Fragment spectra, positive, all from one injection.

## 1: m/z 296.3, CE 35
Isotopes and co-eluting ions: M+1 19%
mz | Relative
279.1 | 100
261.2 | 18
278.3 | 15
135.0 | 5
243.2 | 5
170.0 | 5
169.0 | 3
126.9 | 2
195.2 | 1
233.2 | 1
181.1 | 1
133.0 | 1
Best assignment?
Tentative composition C18H34NO2+. This spectrum alone may not be enough to confirm it. Observed at 2836 s.

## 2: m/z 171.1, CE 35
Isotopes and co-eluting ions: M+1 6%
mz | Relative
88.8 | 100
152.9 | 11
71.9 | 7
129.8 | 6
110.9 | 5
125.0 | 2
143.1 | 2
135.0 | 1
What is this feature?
Tentative composition C9H19N2O+. This spectrum alone may not be enough to confirm it. Observed at 2852 s.

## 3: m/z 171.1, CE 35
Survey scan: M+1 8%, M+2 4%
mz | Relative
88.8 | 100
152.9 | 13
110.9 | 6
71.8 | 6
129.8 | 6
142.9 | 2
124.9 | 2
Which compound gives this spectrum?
Tentative composition C9H19N2O+. This spectrum alone may not be enough to confirm it. Observed at 2859 s.

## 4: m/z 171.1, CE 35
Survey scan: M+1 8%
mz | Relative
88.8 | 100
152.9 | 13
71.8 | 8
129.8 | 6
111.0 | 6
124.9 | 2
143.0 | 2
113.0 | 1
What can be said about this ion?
Tentative composition C9H19N2O+. This spectrum alone may not be enough to confirm it. Observed at 2848 s.

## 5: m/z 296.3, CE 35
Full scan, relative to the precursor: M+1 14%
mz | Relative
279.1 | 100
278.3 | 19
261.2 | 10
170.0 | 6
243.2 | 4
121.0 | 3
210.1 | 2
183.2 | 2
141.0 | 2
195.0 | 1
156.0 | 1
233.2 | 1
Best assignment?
Tentative composition C18H34NO2+. This spectrum alone may not be enough to confirm it. Observed at 2872 s.

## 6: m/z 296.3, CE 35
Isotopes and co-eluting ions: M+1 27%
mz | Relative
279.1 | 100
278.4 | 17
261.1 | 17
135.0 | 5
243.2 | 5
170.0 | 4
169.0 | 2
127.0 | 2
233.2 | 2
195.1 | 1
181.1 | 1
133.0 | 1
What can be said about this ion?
Tentative composition C18H34NO2+. This spectrum alone may not be enough to confirm it. Observed at 2830 s.

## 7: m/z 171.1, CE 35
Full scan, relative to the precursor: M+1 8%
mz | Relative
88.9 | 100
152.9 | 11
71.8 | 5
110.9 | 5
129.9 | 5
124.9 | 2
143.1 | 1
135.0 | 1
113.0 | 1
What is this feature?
Tentative composition C9H19N2O+. This spectrum alone may not be enough to confirm it. Observed at 2845 s.

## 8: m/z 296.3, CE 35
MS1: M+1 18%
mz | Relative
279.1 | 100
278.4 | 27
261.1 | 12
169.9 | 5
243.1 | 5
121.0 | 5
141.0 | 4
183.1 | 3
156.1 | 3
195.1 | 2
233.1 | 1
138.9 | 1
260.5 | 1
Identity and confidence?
Tentative composition C18H34NO2+. This spectrum alone may not be enough to confirm it. Observed at 2869 s.

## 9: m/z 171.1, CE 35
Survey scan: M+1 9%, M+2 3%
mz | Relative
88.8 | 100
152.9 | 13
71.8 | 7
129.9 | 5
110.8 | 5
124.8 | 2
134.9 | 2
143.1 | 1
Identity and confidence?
Tentative composition C9H19N2O+. This spectrum alone may not be enough to confirm it. Observed at 2855 s.

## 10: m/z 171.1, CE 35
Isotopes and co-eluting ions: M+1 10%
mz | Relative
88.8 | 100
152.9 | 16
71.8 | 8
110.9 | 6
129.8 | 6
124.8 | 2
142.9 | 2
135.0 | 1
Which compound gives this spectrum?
Tentative composition C9H19N2O+. This spectrum alone may not be enough to confirm it. Observed at 2838 s.

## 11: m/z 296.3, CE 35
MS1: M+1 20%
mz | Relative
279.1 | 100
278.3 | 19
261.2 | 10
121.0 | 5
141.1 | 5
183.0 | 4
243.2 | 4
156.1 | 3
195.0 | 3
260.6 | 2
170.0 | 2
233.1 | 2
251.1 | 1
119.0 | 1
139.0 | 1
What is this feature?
Tentative composition C18H34NO2+. This spectrum alone may not be enough to confirm it. Observed at 2865 s.

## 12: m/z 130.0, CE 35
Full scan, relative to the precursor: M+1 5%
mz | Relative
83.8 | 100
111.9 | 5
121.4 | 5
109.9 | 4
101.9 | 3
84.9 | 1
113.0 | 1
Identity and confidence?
Tentative composition C5H8NO3+. This spectrum alone may not be enough to confirm it. Observed at 2843 s.

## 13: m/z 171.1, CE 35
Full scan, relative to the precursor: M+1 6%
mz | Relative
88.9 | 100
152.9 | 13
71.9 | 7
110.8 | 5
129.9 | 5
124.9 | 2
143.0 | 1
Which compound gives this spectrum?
Tentative composition C9H19N2O+. This spectrum alone may not be enough to confirm it. Observed at 2834 s.

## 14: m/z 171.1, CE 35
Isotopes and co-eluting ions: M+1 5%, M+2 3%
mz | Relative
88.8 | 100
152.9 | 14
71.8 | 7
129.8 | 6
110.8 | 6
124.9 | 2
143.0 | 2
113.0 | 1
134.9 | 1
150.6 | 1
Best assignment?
Tentative composition C9H19N2O+. This spectrum alone may not be enough to confirm it. Observed at 2840 s.

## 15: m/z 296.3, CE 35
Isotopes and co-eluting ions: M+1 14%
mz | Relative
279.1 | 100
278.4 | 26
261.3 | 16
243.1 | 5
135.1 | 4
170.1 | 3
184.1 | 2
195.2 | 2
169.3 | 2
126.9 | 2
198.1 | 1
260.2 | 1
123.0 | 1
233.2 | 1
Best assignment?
Tentative composition C18H34NO2+. This spectrum alone may not be enough to confirm it. Observed at 2844 s.

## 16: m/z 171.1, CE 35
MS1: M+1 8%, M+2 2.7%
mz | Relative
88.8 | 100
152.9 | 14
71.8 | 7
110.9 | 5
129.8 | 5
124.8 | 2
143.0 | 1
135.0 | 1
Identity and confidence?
Tentative composition C9H19N2O+. This spectrum alone may not be enough to confirm it. Observed at 2828 s.

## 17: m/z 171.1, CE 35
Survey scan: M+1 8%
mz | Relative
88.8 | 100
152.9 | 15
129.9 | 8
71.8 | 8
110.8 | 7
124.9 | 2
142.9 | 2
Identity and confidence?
Tentative composition C9H19N2O+. This spectrum alone may not be enough to confirm it. Observed at 2857 s.

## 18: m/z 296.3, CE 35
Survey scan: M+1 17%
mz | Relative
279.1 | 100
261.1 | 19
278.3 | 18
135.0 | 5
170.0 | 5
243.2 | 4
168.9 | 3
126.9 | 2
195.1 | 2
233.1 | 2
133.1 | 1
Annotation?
Tentative composition C18H34NO2+. This spectrum alone may not be enough to confirm it. Observed at 2832 s.

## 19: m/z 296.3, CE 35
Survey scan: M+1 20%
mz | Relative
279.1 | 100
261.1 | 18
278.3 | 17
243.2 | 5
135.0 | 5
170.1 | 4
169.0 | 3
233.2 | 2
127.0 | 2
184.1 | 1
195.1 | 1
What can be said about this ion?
Tentative composition C18H34NO2+. This spectrum alone may not be enough to confirm it. Observed at 2839 s.

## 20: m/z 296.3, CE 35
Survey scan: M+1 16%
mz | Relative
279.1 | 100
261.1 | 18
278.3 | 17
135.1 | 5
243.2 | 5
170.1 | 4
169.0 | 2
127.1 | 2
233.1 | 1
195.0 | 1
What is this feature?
Tentative composition C18H34NO2+. This spectrum alone may not be enough to confirm it. Observed at 2838 s.

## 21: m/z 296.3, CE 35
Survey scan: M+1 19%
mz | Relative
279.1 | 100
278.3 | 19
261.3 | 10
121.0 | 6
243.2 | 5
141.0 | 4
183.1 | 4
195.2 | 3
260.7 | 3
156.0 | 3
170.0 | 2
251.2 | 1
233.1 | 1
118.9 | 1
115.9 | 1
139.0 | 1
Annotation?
Tentative composition C18H34NO2+. This spectrum alone may not be enough to confirm it. Observed at 2867 s.

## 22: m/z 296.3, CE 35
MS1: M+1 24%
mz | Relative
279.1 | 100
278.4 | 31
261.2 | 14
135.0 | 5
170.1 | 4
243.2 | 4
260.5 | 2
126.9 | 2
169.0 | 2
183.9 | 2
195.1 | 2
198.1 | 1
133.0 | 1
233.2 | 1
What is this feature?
Tentative composition C18H34NO2+. This spectrum alone may not be enough to confirm it. Observed at 2842 s.

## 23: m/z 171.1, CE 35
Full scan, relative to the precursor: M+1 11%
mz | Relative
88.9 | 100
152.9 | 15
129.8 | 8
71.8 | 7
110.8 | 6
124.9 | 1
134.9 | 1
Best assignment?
Tentative composition C9H19N2O+. This spectrum alone may not be enough to confirm it. Observed at 2830 s.

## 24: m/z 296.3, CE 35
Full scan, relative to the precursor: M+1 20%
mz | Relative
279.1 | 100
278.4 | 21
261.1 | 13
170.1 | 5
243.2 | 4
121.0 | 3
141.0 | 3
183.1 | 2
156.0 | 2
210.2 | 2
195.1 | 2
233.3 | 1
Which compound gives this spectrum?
Tentative composition C18H34NO2+. This spectrum alone may not be enough to confirm it. Observed at 2871 s.

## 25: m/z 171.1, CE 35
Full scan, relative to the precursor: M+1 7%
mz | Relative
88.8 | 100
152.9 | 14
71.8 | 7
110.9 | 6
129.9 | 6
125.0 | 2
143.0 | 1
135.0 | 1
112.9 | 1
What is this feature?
Tentative composition C9H19N2O+. This spectrum alone may not be enough to confirm it. Observed at 2853 s.

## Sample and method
Species named by the depositors: Solanum lycopersicum
Acquired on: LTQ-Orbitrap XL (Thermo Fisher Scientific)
Sample: tissue: fruit; organism: Solanum lycopersicum; dev stage: stage 2 fruit; isolate: KTP001
Dataset: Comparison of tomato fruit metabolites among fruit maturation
